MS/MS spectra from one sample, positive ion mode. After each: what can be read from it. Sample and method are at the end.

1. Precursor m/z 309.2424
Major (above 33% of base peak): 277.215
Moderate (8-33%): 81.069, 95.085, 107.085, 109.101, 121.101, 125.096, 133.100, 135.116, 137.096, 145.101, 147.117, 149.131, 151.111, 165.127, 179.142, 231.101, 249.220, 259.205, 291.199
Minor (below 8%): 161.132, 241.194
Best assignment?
C19H33O3+; most likely C19H32O3 as [M+H]+. No structure assigned. Confidence 0.79. Retention 0.2 min.
Fragment ions: m/z 277.215 C18H29O2+ loss of CH4O; m/z 259.205 C18H27O+ loss of CH6O2; m/z 249.220 C17H29O+ loss of C2H4O2; m/z 241.194 C18H25+ loss of CH8O3; m/z 179.142 C12H19O+; m/z 165.127 C11H17O+; m/z 161.132 C12H17+; m/z 151.111 C10H15O+; m/z 149.131 C11H17+; m/z 147.117 C11H15+; m/z 145.101 C11H13+; m/z 137.096 C9H13O+; m/z 135.116 C10H15+; m/z 133.100 C10H13+; m/z 125.096 C8H13O+; m/z 121.101 C9H13+; m/z 109.101 C8H13+; m/z 107.085 C8H11+; m/z 95.085 C7H11+; m/z 81.069 C6H9+

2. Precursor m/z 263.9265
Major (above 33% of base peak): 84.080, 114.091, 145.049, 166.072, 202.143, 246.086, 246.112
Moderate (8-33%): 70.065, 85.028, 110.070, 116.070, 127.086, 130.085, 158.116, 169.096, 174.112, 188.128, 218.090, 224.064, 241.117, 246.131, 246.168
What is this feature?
No annotation. Retention 0.6 min.

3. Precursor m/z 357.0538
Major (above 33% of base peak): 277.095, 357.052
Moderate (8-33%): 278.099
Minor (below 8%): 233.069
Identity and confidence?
Candidate ion formulas, none certain: C17H13N2O5S+ (78% of fragment height). Neutral losses: SO3 to 277.095. Retention 0.7 min.

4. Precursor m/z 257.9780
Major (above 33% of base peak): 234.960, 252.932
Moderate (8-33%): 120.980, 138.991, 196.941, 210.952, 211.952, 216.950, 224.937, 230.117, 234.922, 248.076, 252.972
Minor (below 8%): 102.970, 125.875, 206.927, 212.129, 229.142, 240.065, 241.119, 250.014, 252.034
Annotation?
Reads as inorganic or metal-containing ion. Confidence 0.80. Retention 0.7 min.

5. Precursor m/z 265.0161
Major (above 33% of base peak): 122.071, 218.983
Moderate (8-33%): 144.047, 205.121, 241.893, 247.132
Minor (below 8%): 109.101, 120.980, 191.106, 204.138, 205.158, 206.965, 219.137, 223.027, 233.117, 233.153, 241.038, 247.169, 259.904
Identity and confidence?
Reads as inorganic or metal-containing ion. A better scan would help confirm this. Confidence 0.78. Retention 0.8 min.

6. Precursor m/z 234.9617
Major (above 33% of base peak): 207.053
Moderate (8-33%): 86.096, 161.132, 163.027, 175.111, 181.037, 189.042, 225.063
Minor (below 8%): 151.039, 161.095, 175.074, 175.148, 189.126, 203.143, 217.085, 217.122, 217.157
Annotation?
Not annotated. Retention 0.8 min.

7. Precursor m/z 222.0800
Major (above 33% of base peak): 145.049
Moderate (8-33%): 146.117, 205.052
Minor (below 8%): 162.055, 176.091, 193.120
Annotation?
Ion formula probably C8H16NO4S+. This spectrum alone may not be enough to confirm it. Confidence 0.82. Retention 1.0 min.
Fragment ions: m/z 205.052 C8H13O4S+ loss of NH3; m/z 176.091 C7H14NO4+ loss of CH2S; m/z 145.049 C6H9O4+ loss of C2H7NS

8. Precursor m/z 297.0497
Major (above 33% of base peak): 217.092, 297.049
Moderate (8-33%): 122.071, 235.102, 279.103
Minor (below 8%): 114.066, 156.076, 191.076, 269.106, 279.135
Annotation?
Neutral losses: SO3 to 217.092. Low-mass fragments fit 122.071 C6H8N3+. Retention 1.1 min.

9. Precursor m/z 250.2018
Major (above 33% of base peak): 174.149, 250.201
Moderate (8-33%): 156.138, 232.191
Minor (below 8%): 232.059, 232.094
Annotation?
Candidate ion formulas, none certain: C12H28NO4+ (40% of fragment height). The first would be C12H27NO4 as [M+H]+. Under C12H28NO4+: fragment formulas: 174.149 C9H20NO2+, 156.138 C9H18NO+. Neutral losses: H2O to 232.191. Retention 1.4 min.

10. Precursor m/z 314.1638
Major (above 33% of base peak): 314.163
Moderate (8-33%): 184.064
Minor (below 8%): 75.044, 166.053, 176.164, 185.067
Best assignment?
C12H28NO6S+; most likely C12H27NO6S as [M+H]+. No structure assigned. Confidence 0.82. Retention 2.6 min.
Chance of each structure for C12H27NO6S [M+H]+: 30% CCCCOCC(O)C[N+](C)(C)CC(O)CS(=O)(=O)[O-]; 70% something else
Fragment ions: m/z 314.163 C12H28NO6S+ precursor; m/z 184.064 C5H14NO4S+; m/z 176.164 C9H22NO2+; m/z 166.053 C5H12NO3S+; m/z 75.044 C3H7O2+

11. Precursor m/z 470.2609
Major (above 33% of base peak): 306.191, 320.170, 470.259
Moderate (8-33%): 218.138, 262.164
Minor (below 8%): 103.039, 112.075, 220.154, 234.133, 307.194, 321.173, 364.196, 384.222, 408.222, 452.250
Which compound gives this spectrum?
Low-mass fragments fit 112.075 C6H10NO+, 103.039 C4H7O3+. Retention 2.6 min.

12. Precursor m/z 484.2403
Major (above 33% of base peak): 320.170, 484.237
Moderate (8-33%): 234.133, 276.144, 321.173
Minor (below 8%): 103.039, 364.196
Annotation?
Candidate ion formulas, none certain: C21H42NO7S2+ (100% of fragment height). Low-mass fragments fit 103.039 C4H7O3+. Retention 2.6 min.

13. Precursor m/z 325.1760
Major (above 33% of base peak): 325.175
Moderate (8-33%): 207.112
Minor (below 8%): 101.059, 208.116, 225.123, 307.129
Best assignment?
Ion formula probably C16H25N2O5+. Confidence 0.62. Retention 2.7 min.
Fragment ions: m/z 325.175 C16H25N2O5+ precursor; m/z 225.123 C11H17N2O3+; m/z 207.112 C11H15N2O2+; m/z 101.059 C5H9O2+

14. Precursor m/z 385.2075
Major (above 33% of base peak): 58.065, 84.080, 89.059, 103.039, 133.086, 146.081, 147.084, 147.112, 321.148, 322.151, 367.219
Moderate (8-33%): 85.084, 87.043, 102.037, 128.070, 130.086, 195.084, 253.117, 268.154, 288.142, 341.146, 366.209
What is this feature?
Low-mass fragments fit 147.112 C6H15N2O2+, 146.081 C6H12NO3+, 133.086 C6H13O3+, 130.086 C6H12NO2+, 128.070 C6H10NO2+, 103.039 C4H7O3+, 89.059 C4H9O2+, 87.043 C4H7O2+, 84.080 C5H10N+, 58.065 C3H8N+. Commonly read as 133.086 (polyethylene glycol unit), 89.059 (polyethylene glycol unit), 84.080 (lysine or pipecolate immonium), though other structures fit. Retention 2.9 min.

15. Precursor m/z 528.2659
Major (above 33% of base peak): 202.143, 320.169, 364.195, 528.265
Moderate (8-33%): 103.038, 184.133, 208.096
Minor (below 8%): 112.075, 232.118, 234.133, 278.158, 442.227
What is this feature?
Candidate ion formulas, none certain: C22H42NO13+ (85% of fragment height). Under C22H42NO13+: fragments: 442.227 C18H36NO11+, 364.195 C16H30NO8+, 320.169 C14H26NO7+, 278.158 C12H24NO6+, 234.133 C10H20NO5+, 208.096 C11H14NO3+, 202.143 C10H20NO3+, 184.133 C10H18NO2+, 103.038 C4H7O3+. Retention 2.9 min.

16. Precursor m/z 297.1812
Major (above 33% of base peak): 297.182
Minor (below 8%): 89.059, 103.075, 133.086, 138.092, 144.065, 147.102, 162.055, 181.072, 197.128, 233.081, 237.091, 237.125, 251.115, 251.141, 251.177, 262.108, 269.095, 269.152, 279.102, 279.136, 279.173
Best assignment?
Low-mass fragments fit 144.065 C6H10NO3+, 133.086 C6H13O3+, 103.075 C5H11O2+, 89.059 C4H9O2+. Commonly read as 133.086 (polyethylene glycol unit), 89.059 (polyethylene glycol unit), though other structures fit. Retention 2.9 min.

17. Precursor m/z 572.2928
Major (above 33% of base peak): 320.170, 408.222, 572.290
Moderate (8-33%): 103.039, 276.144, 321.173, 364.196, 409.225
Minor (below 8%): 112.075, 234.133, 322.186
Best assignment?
Low-mass fragments fit 112.075 C6H10NO+, 103.039 C4H7O3+. Retention 3.1 min.

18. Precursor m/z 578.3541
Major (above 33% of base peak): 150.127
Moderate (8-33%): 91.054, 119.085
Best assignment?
Candidate ion formulas, none certain: C28H52NO11+ (100% of fragment height). Under C28H52NO11+: peaks explained: 150.127 C10H16N+, 119.085 C9H11+, 91.054 C7H7+. Retention 3.5 min.

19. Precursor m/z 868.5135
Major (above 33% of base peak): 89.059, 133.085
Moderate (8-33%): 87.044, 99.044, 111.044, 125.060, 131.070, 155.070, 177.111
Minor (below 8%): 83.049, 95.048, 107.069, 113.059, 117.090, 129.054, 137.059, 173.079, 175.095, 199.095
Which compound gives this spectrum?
Low-mass fragments fit 155.070 C8H11O3+, 133.085 C6H13O3+, 131.070 C6H11O3+, 125.060 C7H9O2+, 117.090 C6H13O2+, 111.044 C6H7O2+, 107.069 C4H11O3+, 99.044 C5H7O2+, 89.059 C4H9O2+, 87.044 C4H7O2+, 83.049 C5H7O+. Commonly read as 133.085 (polyethylene glycol unit), 89.059 (polyethylene glycol unit), though other structures fit. Retention 4.7 min.

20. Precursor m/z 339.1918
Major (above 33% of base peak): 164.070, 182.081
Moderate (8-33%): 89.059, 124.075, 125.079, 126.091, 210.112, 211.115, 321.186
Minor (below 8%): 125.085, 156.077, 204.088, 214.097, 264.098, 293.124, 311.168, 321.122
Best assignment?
Candidate ion formulas, none certain: C17H27N2O5+ (64% of fragment height). The first would be C17H26N2O5 as [M+H]+. Under C17H27N2O5+: fragments: 210.112 C11H16NO3+, 182.081 C9H12NO3+, 164.070 C9H10NO2+, 126.091 C7H12NO+, 124.075 C7H10NO+. Retention 4.7 min.

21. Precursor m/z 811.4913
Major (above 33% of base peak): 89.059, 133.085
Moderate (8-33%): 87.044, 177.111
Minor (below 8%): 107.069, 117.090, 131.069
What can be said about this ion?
Ion formula probably C36H75O19+. Confidence 0.73. Retention 4.7 min.
Fragment ions: m/z 177.111 C8H17O4+; m/z 133.085 C6H13O3+; m/z 131.069 C6H11O3+; m/z 117.090 C6H13O2+; m/z 107.069 C4H11O3+; m/z 89.059 C4H9O2+; m/z 87.044 C4H7O2+

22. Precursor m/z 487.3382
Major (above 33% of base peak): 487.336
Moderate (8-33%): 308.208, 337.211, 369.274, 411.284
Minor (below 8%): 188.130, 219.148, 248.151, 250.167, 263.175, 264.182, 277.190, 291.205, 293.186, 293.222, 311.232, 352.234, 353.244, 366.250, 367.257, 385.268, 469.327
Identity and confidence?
Neutral losses: H2O to 469.327. Retention 5.1 min.

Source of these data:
Source given for the study: environmental samples
Acquired on: LTQ Orbitrap Elite
Preparation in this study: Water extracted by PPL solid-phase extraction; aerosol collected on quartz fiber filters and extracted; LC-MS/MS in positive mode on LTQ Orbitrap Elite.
Site: Tijuana River
Setting: river water (Tijuana River)
Material: seawater or river water
Method: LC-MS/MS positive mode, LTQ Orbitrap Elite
Extract: PPL solid-phase extraction
Latitude and longitude as deposited: 32.55 N, 117.08 W
Dataset: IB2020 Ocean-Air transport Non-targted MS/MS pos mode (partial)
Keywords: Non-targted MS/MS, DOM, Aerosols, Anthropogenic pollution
